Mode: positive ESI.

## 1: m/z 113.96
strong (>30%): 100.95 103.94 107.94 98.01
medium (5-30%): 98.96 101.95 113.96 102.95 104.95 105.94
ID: Reads as inorganic or metal-containing ion. (p = 0.80). It comes off at 1120 s.

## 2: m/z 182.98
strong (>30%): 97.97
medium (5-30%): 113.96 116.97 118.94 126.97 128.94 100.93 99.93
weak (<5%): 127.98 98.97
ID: Reads as inorganic or metal-containing ion. (p = 0.80). It comes off at 1121 s.

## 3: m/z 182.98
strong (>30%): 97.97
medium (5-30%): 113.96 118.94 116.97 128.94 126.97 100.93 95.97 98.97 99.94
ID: Reads as inorganic or metal-containing ion. (p = 0.80). It comes off at 1122 s.

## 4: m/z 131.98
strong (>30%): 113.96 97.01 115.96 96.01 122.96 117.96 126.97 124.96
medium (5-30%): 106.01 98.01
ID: Reads as inorganic or metal-containing ion. This scan alone may not settle the call. (p = 0.78). It comes off at 1122 s.

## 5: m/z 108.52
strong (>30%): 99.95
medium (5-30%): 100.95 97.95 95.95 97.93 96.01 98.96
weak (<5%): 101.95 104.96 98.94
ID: Reads as inorganic or metal-containing ion. (p = 0.80). It comes off at 1122 s.

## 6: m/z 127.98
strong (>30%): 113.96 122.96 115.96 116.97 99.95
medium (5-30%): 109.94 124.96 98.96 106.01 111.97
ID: Reads as inorganic or metal-containing ion. (p = 0.80). It comes off at 1122 s.

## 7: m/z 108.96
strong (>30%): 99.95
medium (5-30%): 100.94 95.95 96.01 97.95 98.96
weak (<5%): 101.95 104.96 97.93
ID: Reads as inorganic or metal-containing ion. (p = 0.80). It comes off at 1123 s.

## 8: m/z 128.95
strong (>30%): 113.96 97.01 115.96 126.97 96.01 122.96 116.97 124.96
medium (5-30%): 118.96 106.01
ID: Reads as inorganic or metal-containing ion. (p = 0.80). It comes off at 1123 s.

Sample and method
MS platform: compact
Study design: Wild type and laeA regulator mutant Penicillium solitum were grown on cheese curd agar and extracted with acetonitrile. The design compares the secondary metabolite profiles of the mutant with wild type, with an uninoculated agar control.
Run type: blank
Method: LC-MS/MS, Bruker compact
Project: 20200304 WT laeA P.solitum extracts
Keywords: fungi, laeA
MassIVE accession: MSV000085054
